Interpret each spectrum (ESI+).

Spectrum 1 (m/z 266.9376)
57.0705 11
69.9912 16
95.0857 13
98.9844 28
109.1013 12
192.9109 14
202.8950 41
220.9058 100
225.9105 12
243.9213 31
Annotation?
Reads as inorganic or metal-containing ion. This scan alone may not settle the call. Eluted at 8.0 min.

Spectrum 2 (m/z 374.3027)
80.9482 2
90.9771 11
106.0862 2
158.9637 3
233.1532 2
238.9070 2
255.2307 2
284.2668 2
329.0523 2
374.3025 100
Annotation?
The ion is C22H41NNaO2+. This ion alone may not settle the call. Eluted at 8.0 min.

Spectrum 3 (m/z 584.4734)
57.0706 20 C4H9+
71.0861 25 C5H11+
73.0288 5 C3H5O2+
80.9484 12
83.0860 5 C6H11+
85.1017 17 C6H13+
89.0600 100 C4H9O2+
133.0858 61 C6H13O3+
177.1119 20 C8H17O4+
371.2265 7 C16H35O9+
Annotation?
Tentatively CCCCCCCCCCCCCCOCCOCCOCCOCCOCCOCCOCCOCCO or a related isomer (C30H62O9, [M+NH4]+). Class: Organooxygen compounds. Eluted at 8.0 min.
Possible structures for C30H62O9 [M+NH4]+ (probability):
CCCCCCCCCCCCCCOCCOCCOCCOCCOCCOCCOCCOCCO 0.60
not listed 0.40

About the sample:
Acquired on: Q Exactive
Study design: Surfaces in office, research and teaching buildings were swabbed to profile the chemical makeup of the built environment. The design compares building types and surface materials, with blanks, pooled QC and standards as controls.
Sample metadata: method: C18 positive ESI Q Exactive Plus; run type: standard
Project: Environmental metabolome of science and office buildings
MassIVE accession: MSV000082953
